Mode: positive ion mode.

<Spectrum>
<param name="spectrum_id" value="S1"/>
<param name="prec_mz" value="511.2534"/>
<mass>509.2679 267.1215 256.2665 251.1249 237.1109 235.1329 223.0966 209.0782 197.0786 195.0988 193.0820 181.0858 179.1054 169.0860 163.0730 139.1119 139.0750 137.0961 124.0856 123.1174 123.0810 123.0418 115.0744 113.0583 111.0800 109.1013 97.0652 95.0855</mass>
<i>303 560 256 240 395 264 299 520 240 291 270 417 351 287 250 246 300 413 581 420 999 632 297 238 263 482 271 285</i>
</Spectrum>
Tentative composition C22H35N6O8+. This spectrum alone may not be enough to confirm it. Retention time: 646 s.
Assigned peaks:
- 95.0855 C7H11+
- 97.0652 C6H9O+
- 109.1013 C8H13+
- 111.0800 C7H11O+
- 123.1174 C9H15+
- 124.0856 C6H10N3+
- 139.0750 C8H11O2+
- 139.1119 C9H15O+
- 169.0860 C9H13O3+

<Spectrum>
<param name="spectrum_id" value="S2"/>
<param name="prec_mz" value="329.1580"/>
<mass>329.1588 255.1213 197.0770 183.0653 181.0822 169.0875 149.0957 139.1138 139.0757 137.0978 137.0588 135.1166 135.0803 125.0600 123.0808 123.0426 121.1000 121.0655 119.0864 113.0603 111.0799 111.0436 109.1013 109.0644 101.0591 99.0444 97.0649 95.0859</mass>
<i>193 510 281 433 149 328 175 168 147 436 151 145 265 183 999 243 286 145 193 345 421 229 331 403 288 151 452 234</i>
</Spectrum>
Precursor loses C6H12O6 to 149.0957. Small ions: 95.0859 C7H11+. Ranked ion formulas (unconfirmed): C16H25O7+ 0.32. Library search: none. Retention time: 647 s.

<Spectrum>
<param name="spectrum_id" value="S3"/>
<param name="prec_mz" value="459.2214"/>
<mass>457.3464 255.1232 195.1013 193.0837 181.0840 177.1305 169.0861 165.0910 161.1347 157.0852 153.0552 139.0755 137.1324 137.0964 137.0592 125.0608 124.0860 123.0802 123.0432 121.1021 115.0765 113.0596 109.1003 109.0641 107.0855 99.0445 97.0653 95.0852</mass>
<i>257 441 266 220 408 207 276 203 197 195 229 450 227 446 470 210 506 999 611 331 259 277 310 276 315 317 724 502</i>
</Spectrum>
Ranked ion formulas (unconfirmed): C22H35O10+ 0.43; C20H36NaO10+ 0.09. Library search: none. Retention time: 649 s.

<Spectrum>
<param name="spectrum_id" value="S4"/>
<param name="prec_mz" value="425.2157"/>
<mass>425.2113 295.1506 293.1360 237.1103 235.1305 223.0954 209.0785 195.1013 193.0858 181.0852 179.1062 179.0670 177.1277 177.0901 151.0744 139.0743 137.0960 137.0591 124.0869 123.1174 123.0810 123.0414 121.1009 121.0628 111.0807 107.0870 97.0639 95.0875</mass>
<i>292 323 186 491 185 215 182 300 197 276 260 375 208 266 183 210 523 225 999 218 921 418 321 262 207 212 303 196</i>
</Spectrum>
Tentative composition C20H34NaO8+. This spectrum alone may not be enough to confirm it. Retention time: 651 s.
Assigned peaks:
- 107.0870 C8H11+
- 111.0807 C7H11O+
- 123.1174 C9H15+
- 177.1277 C12H17O+
- 293.1360 C14H22NaO5+
- 425.2113 C20H34NaO8+ precursor

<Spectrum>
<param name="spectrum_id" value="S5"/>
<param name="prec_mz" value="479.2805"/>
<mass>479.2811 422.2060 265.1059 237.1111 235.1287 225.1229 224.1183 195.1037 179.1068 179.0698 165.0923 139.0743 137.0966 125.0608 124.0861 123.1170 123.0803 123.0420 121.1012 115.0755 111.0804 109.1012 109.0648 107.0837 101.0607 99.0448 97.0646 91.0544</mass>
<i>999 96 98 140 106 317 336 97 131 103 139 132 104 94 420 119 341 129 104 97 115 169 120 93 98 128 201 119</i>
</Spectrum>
Formula: undetermined. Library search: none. Retention time: 657 s.

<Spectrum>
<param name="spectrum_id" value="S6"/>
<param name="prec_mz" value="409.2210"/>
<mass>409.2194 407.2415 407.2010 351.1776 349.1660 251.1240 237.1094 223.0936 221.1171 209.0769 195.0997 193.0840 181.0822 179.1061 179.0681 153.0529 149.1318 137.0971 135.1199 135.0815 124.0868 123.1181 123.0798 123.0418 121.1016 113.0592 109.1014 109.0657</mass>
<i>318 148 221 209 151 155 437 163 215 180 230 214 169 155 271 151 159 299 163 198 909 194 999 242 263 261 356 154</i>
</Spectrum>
Tentative composition C20H34NaO7+. This spectrum alone may not be enough to confirm it. Retention time: 657 s.
Assigned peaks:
- 109.0657 C7H9O+
- 109.1014 C8H13+
- 113.0592 C6H9O2+
- 123.1181 C9H15+
- 135.0815 C9H11O+
- 149.1318 C11H17+
- 223.0936 C10H16NaO4+
- 251.1240 C12H20NaO4+
- 409.2194 C20H34NaO7+ precursor

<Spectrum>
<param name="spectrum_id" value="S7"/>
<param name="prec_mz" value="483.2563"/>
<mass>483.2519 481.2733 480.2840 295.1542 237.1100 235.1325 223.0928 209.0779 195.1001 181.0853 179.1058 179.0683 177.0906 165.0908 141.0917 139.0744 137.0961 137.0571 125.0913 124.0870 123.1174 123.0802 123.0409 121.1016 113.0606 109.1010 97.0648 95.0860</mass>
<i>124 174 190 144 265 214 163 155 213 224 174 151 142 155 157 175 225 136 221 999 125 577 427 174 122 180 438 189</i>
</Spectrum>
Small ions: 123.1174 C9H15+, 95.0860 C7H11+. Formula: undetermined. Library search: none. Retention time: 659 s.

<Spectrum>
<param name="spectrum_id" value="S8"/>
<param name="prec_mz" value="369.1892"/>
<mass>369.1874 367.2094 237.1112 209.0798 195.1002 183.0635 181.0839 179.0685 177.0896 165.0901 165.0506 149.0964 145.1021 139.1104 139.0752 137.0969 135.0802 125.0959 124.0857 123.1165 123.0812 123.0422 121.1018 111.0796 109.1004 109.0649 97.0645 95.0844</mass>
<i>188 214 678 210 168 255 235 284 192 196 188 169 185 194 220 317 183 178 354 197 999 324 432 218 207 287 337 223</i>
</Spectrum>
Tentative composition C19H29O7+. This spectrum alone may not be enough to confirm it. Retention time: 660 s.
Assigned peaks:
- 95.0844 C7H11+
- 97.0645 C6H9O+
- 109.0649 C7H9O+
- 109.1004 C8H13+
- 111.0796 C7H11O+
- 123.1165 C9H15+
- 125.0959 C8H13O+
- 135.0802 C9H11O+
- 139.0752 C8H11O2+
- 139.1104 C9H15O+
- 145.1021 C11H13+
- 149.0964 C10H13O+
- 165.0901 C10H13O2+
- 183.0635 C9H11O4+
- 369.1874 C19H29O7+ precursor

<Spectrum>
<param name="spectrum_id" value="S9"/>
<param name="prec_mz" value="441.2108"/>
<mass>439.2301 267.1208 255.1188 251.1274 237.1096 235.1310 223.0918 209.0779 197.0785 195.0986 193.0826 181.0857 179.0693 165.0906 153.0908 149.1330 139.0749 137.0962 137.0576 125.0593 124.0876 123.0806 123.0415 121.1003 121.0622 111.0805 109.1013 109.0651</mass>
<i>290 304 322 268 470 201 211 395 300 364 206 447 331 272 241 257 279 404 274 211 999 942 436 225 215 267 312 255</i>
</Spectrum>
Small ions: 149.1330 C11H17+. Ranked ion formulas (unconfirmed): C20H34NaO9+ 0.09. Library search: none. Retention time: 660 s.

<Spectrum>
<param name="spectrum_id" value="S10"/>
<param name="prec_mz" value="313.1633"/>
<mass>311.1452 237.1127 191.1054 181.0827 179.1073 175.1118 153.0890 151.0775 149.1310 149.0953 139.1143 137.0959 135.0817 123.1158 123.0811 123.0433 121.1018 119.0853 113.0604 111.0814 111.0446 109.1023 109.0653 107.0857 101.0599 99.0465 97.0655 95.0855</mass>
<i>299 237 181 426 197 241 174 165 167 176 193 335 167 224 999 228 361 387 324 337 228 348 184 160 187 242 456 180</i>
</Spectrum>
Small ions: 109.1023 C8H13+. Formula: undetermined. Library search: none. Retention time: 662 s.

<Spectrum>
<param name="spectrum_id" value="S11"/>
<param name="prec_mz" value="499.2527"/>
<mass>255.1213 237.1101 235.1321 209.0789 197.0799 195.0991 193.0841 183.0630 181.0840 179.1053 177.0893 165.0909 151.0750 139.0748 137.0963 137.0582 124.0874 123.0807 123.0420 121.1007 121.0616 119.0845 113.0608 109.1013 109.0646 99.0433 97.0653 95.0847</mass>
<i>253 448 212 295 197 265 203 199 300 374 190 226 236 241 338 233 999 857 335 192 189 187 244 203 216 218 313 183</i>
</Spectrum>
Tentative composition C23H40NaO10+. Retention time: 663 s.
Assigned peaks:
- 97.0653 C6H9O+
- 109.0646 C7H9O+
- 109.1013 C8H13+
- 113.0608 C6H9O2+
- 139.0748 C8H11O2+
- 151.0750 C9H11O2+
- 165.0909 C10H13O2+
- 183.0630 C7H12NaO4+

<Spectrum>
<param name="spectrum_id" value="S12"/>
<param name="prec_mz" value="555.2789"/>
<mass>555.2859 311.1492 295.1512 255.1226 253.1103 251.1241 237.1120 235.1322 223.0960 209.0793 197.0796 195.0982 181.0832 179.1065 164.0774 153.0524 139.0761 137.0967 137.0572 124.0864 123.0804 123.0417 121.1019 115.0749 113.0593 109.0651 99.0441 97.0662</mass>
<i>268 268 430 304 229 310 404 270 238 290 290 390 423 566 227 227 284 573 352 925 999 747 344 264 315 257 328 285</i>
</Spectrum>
Small ions: 97.0662 C6H9O+. Ranked ion formulas (unconfirmed): C26H44NaO11+ 0.12. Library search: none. Retention time: 670 s.

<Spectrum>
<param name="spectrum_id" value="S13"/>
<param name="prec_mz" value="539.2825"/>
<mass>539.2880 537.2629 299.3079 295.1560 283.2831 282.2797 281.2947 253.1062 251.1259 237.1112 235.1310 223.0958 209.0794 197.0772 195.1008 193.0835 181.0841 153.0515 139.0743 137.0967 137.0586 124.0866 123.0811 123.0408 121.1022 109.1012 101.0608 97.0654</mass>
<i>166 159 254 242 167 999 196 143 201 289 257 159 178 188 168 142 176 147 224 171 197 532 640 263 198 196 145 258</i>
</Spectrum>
Formula: undetermined. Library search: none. Retention time: 671 s.

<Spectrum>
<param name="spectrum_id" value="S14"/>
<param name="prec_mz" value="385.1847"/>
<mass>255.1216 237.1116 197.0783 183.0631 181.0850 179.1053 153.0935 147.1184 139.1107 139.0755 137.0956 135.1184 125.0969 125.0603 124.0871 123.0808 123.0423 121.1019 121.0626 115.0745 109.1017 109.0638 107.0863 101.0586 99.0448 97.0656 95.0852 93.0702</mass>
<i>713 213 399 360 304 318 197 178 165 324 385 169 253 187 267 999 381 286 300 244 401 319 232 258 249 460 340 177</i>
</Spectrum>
Small ions: 135.1184 C10H15+, 109.1017 C8H13+, 107.0863 C8H11+, 93.0702 C7H9+. Ranked ion formulas (unconfirmed): C17H30NaO8+ 0.10. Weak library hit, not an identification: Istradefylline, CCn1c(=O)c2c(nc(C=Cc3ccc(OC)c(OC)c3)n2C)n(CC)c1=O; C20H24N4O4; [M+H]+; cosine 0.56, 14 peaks. Retention time: 673 s.

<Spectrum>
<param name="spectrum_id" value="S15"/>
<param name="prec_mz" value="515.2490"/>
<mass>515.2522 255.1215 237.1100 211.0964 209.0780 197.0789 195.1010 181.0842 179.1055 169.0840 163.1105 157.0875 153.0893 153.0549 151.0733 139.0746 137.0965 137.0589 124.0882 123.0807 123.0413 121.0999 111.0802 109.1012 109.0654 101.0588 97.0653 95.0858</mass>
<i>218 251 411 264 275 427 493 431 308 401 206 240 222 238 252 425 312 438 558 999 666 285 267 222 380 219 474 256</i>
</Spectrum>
Tentative composition C21H35N6O9+. This spectrum alone may not be enough to confirm it. Retention time: 676 s.
Assigned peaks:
- 95.0858 C7H11+
- 97.0653 C6H9O+
- 101.0588 C5H9O2+
- 109.0654 C7H9O+
- 109.1012 C8H13+
- 111.0802 C7H11O+
- 139.0746 C8H11O2+
- 153.0549 C8H9O3+
- 157.0875 C8H13O3+
- 515.2522 C21H35N6O9+ precursor

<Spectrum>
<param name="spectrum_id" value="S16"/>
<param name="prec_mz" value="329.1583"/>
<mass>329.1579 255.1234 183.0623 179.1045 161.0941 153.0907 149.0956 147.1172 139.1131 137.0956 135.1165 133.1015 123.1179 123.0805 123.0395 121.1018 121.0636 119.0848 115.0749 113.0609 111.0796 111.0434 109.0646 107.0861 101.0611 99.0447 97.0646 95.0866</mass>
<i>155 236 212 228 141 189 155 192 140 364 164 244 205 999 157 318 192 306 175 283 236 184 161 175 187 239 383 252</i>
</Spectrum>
Precursor loses C6H12O6 to 149.0956. Small ions: 147.1172 C11H15+, 139.1131 C9H15O+, 133.1015 C10H13+, 123.1179 C9H15+, 107.0861 C8H11+, 101.0611 C5H9O2+, 95.0866 C7H11+. Ranked ion formulas (unconfirmed): C14H26NaO7+ 0.11. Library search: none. Retention time: 678 s.

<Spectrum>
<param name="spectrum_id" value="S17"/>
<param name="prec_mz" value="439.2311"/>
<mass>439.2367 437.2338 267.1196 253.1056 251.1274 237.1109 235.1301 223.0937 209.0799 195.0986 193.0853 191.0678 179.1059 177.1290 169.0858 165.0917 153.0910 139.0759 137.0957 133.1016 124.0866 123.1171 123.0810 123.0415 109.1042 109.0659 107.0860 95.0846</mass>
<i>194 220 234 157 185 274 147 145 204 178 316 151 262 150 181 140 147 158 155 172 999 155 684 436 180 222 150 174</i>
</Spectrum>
Small ions: 133.1016 C10H13+, 123.1171 C9H15+, 107.0860 C8H11+. Ranked ion formulas (unconfirmed): C21H36NaO8+ 0.13. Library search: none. Retention time: 679 s.

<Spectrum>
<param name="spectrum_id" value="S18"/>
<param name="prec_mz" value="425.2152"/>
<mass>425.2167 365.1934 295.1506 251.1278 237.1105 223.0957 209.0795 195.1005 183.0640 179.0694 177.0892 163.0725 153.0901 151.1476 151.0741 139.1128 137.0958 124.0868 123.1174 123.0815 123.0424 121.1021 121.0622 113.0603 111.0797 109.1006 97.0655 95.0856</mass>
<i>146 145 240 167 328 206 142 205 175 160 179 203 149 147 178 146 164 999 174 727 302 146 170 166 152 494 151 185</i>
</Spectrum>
Tentative composition C20H34NaO8+. This spectrum alone may not be enough to confirm it. Retention time: 680 s.
Assigned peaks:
- 95.0856 C7H11+
- 97.0655 C6H9O+
- 109.1006 C8H13+
- 113.0603 C6H9O2+
- 123.1174 C9H15+
- 139.1128 C9H15O+
- 151.1476 C11H19+
- 163.0725 C8H12NaO2+
- 365.1934 C18H30NaO6+ (C2H4O2 lost)

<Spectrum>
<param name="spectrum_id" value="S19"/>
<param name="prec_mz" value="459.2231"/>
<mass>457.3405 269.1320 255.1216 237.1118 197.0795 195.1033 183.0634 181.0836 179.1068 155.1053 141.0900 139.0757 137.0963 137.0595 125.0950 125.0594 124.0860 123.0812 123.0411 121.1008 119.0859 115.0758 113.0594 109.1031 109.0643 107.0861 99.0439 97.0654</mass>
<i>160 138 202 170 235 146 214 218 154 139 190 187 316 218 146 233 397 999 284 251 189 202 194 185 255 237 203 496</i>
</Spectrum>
Small ions: 119.0859 C9H11+, 107.0861 C8H11+. Ranked ion formulas (unconfirmed): C23H31N4O6+ 0.08. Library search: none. Retention time: 682 s.

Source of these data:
Acquired on: maXis
Study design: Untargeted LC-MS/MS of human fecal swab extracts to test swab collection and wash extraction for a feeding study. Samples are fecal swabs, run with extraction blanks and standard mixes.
Run type: blank
Method: C18 RP-UHPLC, positive ESI, Bruker maXis Impact HD
Project: feeding study
Keywords: human, fecal, swab wash test
